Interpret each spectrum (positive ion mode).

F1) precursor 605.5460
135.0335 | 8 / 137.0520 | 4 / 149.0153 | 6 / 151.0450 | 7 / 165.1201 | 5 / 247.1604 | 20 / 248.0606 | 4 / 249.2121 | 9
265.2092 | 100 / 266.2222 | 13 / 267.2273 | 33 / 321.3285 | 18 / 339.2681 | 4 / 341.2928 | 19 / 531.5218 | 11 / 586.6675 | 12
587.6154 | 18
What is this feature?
Composition C39H73O4+; not identified further. A better scan would help confirm this. Some main peaks are unassigned, so the spectrum may be mixed. RT 3917 s.

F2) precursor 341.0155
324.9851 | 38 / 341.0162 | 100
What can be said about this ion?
Ranked ion formulas (unconfirmed): C14H14ClN2O2S2+ (score 0.28, explains 92%); C10H13O11S+ (score 0.24, explains 92%); C18H14BrO2+ (score 0.12, explains 85%). RT 3771 s.

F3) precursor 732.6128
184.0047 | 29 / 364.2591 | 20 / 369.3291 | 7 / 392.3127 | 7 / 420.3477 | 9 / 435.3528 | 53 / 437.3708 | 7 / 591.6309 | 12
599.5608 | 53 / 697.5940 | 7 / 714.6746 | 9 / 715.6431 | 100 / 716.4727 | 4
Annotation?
Composition C45H82NO6+; not identified further. A better scan would help confirm this. RT 3718 s.

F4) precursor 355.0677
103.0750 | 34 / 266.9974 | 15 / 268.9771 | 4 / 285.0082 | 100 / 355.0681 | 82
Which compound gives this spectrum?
Likely siloxane background ion. Estimated probability 0.95. RT 3837 s.

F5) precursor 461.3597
100.1116 | 5 / 149.0226 | 100 C8H5O3+ / 255.1190 | 4
Identity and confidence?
C29H49O4+; most likely C29H48O4 as [M+H]+. No structure assigned. Estimated probability 0.92. RT 3842 s.
Candidates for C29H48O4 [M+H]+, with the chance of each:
- 1-O-decyl 2-O-undecyl benzene-1,2-dicarboxylate, CCCCCCCCCCCOC(=O)c1ccccc1C(=O)OCCCCCCCCCC, p=0.16
- 2-henicosoxycarbonylbenzoic acid, CCCCCCCCCCCCCCCCCCCCCOC(=O)c1ccccc1C(=O)O, p=0.10
- 2-O-heptan-2-yl 1-O-tetradecyl benzene-1,2-dicarboxylate, CCCCCCCCCCCCCCOC(=O)c1ccccc1C(=O)OC(C)CCCCC, p=0.03
- none of these, p=0.71

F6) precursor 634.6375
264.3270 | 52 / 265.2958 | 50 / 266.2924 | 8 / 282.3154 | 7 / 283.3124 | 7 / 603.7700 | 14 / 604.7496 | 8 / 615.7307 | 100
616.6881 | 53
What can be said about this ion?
Tentative composition C42H82NO2+. The selected precursor is its M+2 isotope peak. RT 3856 s.

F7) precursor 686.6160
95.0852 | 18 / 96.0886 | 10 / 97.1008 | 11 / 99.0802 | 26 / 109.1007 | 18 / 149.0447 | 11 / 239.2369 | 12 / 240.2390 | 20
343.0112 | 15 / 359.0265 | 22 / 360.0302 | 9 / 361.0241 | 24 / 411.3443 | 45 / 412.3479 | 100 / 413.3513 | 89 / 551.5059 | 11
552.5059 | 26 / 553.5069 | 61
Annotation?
Fragments with one fitting formula: 109.1007 C8H13+, 99.0802 C6H11O+, 97.1008 C7H13+, 95.0852 C7H11+. RT 3894 s.

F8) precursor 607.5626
95.0853 | 63 C7H11+ / 97.1009 | 32 C7H13+ / 109.1008 | 44 C8H13+ / 111.1164 | 17 C8H15+ / 123.1163 | 25 C9H15+ / 125.1319 | 3 C9H17+ / 137.1319 | 13 C10H17+ / 151.1474 | 5 C11H19+
165.1631 | 3 C12H21+ / 249.2563 | 6 C18H33+ / 267.2669 | 19 C18H35O+ / 607.5627 | 100 C39H75O4+ (precursor)
Which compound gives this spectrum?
Composition C39H75O4+; not identified further. Likely class: Glycerolipids. Estimated probability 1.00. RT 3818 s.

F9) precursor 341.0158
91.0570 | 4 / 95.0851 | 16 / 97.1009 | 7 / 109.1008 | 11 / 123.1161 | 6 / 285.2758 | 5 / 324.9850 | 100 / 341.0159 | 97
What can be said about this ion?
Fragments with one fitting formula: 123.1161 C9H15+, 109.1008 C8H13+, 97.1009 C7H13+, 95.0851 C7H11+. Ranked ion formulas (unconfirmed): C10H15O9P2+ (score 0.31, explains 75%). RT 3837 s.

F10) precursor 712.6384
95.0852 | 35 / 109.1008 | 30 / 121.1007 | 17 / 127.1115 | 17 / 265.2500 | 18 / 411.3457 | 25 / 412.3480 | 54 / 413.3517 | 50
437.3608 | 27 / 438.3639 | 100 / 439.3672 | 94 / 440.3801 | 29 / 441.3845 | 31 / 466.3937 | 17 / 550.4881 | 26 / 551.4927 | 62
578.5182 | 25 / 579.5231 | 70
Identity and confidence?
Tentative composition C43H86NO6+. RT 3889 s.

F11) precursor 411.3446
95.0852 | 32 C7H11+ / 97.1008 | 10 C7H13+ / 99.0800 | 51 C6H11O+ / 109.1007 | 23 C8H13+ / 111.1162 | 3 C8H15+ / 123.1162 | 14 C9H15+ / 125.1320 | 2 C9H17+ / 137.1317 | 6 C10H17+
151.1474 | 2 C11H19+ / 217.0171 | 4 / 221.2256 | 3 C16H29+ / 239.2357 | 18 C16H31O+ / 411.3446 | 100 C25H47O4+ (precursor)
What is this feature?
Composition C25H47O4+; not identified further. Estimated probability 0.97. RT 3901 s.

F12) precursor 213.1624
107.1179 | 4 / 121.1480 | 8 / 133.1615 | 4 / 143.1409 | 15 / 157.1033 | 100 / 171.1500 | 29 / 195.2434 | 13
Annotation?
Composition C16H21+; not identified further. A better scan would help confirm this. Some main peaks are unassigned, so the spectrum may be mixed. RT 3872 s.

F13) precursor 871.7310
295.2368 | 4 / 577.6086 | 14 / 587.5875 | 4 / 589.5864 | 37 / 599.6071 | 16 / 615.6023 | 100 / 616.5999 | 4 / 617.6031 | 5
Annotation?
C53H100NaO7+; most likely C53H100O7 as [M+Na]+. No structure assigned. A better scan would help confirm this. Estimated probability 0.74. RT 3939 s.

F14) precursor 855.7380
93.0696 | 27 C7H9+ / 95.0852 | 100 C7H11+ / 97.1009 | 34 C7H13+ / 107.0852 | 27 C8H11+ / 109.1008 | 68 C8H13+ / 119.0851 | 28 C9H11+ / 121.1007 | 46 C9H13+ / 123.1163 | 34 C9H15+
133.1006 | 27 C10H13+ / 135.1162 | 39 C10H15+ / 145.1006 | 24 C11H13+ / 147.1161 | 22 C11H15+ / 149.1319 | 26 C11H17+ / 261.2200 | 42 C18H29O+ / 313.2722 | 55 C19H37O3+ / 525.4638 | 64 C36H61O2+
543.4749 | 66 C36H63O3+ / 599.5005 | 75 C39H67O4+
What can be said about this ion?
C55H99O6+; most likely C55H98O6 as [M+H]+. No structure assigned. Estimated probability 0.90. RT 3904 s.

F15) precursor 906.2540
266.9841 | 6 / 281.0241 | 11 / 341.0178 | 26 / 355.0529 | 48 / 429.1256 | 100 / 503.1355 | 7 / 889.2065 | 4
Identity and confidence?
Likely siloxane background ion. A better scan would help confirm this. Estimated probability 0.93. RT 3919 s.

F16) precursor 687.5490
95.0852 | 3 C7H11+ / 97.1009 | 2 C7H13+ / 99.0802 | 2 C6H11O+ / 109.1008 | 2 C8H13+ / 121.1006 | 1 C9H13+ / 135.1165 | 1 C10H15+ / 237.2201 | 2 C16H29O+ / 383.3141 | 4 C23H43O4+
405.2959 | 3 C23H42NaO4+ / 409.3296 | 14 C25H45O4+ / 411.3449 | 10 / 431.3114 | 11 C25H44NaO4+ / 433.3271 | 7 / 437.3607 | 4 / 459.3428 | 4 C27H48NaO4+ / 549.4849 | 18
571.4673 | 13 C35H64NaO4+ / 687.5503 | 100 C41H76NaO6+ (precursor)
What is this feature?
C41H76NaO6+; most likely C41H76O6 as [M+Na]+. No structure assigned. Estimated probability 0.96. RT 3781 s.

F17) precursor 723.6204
361.2718 | 34 C23H37O3+ / 364.2577 | 100 C22H36O4+• / 365.1368 | 6 / 591.5031 | 7 / 600.5585 | 7 / 623.4304 | 18 / 679.4497 | 40 / 681.5557 | 17
706.5481 | 23 / 707.6216 | 7
Annotation?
Tentative composition C43H83N2O6+. Another ion of the same compound would help confirm this. Estimated probability 0.53. RT 3793 s.

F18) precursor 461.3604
149.0225 | 100 C8H5O3+ / 255.1181 | 4
What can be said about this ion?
[M+H]+ of C29H48O4; a weak lead is 1-O-decyl 2-O-undecyl benzene-1,2-dicarboxylate, CCCCCCCCCCCOC(=O)c1ccccc1C(=O)OCCCCCCCCCC or something close to it. Likely class: Benzene and substituted derivatives. Estimated probability 0.51. RT 3740 s.
Candidates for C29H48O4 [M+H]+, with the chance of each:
- 1-O-decyl 2-O-undecyl benzene-1,2-dicarboxylate, CCCCCCCCCCCOC(=O)c1ccccc1C(=O)OCCCCCCCCCC, p=0.33
- 1-O-decyl 2-O-(9-methyldecyl) benzene-1,2-dicarboxylate, CCCCCCCCCCOC(=O)c1ccccc1C(=O)OCCCCCCCCC(C)C, p=0.09
- 2-O-(8-methylnonyl) 1-O-undecyl benzene-1,2-dicarboxylate, CCCCCCCCCCCOC(=O)c1ccccc1C(=O)OCCCCCCCC(C)C, p=0.06
- CCCCCCCCCCCCCCOC(=O)c1ccccc1C(=O)OC(C)CCC(C)C, p=0.04
- CC(C)CCCCCCCCCCOC(=O)c1ccccc1C(=O)OCCCCCC(C)C, p=0.03
- none of these, p=0.45

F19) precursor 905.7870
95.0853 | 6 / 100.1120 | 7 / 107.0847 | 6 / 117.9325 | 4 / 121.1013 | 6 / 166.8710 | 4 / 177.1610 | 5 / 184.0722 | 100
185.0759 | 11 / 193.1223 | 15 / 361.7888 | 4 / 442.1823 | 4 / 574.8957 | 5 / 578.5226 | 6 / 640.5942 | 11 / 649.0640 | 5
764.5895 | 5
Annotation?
Fragments with one fitting formula: 121.1013 C9H13+, 107.0847 C8H11+, 100.1120 C6H14N+, 95.0853 C7H11+. RT 3858 s.

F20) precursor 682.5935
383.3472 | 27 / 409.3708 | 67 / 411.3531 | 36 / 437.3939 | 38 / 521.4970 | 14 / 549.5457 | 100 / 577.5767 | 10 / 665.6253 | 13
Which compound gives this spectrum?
Composition C41H80NO6+; not identified further. A better scan would help confirm this. RT 3773 s.

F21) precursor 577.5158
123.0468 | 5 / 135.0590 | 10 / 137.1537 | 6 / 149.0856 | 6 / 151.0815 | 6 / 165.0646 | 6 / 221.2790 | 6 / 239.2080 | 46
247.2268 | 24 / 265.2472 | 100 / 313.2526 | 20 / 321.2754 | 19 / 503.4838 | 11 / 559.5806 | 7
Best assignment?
Tentative composition C37H69O4+. RT 3792 s.

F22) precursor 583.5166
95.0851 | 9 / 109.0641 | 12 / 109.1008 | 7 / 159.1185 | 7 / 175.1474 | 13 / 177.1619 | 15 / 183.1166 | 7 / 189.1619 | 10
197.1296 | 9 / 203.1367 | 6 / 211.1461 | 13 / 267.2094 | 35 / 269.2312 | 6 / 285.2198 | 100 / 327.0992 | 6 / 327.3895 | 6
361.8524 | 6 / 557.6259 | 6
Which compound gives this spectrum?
Ranked ion formulas (unconfirmed): C38H67N2O2+ (score 0.72, explains 56%). If right, neutral C38H66N2O2, [M+H]+. Under C38H67N2O2+: assigned ions: 285.2198 C20H29O+, 267.2094 C20H27+, 211.1461 C16H19+, 189.1619 C14H21+, 183.1166 C14H15+, 175.1474 C13H19+, 109.1008 C8H13+, 109.0641 C7H9O+, 95.0851 C7H11+. RT 3869 s.

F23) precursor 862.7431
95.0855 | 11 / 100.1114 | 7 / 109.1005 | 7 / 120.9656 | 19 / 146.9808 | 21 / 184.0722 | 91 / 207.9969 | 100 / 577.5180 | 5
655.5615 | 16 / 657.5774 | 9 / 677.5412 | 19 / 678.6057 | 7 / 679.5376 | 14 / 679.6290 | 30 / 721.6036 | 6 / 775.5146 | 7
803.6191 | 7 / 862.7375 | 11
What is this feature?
Fragments with one fitting formula: 109.1005 C8H13+, 100.1114 C6H14N+, 95.0855 C7H11+. RT 3806 s.

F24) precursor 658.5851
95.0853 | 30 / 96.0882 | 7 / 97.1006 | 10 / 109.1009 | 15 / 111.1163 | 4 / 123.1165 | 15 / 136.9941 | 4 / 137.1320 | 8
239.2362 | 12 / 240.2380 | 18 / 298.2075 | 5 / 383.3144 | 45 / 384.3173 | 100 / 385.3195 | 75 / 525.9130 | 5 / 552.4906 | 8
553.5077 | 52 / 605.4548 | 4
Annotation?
Tentative composition C39H78NO6+. The selected precursor is its M+2 isotope peak. RT 3790 s.

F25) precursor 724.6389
364.2855 | 7 / 425.4119 | 29 / 437.4382 | 10 / 451.4469 | 81 C30H59O2+ / 453.4293 | 40 C29H57O3+ / 479.4669 | 24 / 549.5563 | 100 C37H73O2+ / 563.5675 | 7
577.5906 | 19 C39H77O2+ / 591.6119 | 10 / 707.7024 | 16
Identity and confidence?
Composition C44H86NO6+; not identified further. A better scan would help confirm this. Estimated probability 0.96. RT 3938 s.

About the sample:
Species: Mus musculus
Mass spectrometer: LTQ Orbitrap Velos Pro
Time: 2 days
Method: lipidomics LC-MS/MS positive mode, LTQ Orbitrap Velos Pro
Material: lung
Title: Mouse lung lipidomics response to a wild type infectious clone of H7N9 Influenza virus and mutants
Keywords: omics, lipidomics, H7N9
